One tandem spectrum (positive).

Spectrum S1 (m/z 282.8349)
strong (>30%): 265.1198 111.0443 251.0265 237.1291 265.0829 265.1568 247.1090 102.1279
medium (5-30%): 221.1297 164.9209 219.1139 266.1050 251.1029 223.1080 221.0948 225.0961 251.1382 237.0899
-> Likely inorganic or metal-containing ion. A better scan would help confirm this. Confidence 0.78. Observed at 0.7 min.

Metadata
Source given for the study: Ocean Environmental Samples
Instrument: Q Exactive
Run details: method: Q Exactive LC-MS
Project: 220420 PlumesBlooms EnvMetabOrbi
Keywords: Ocean
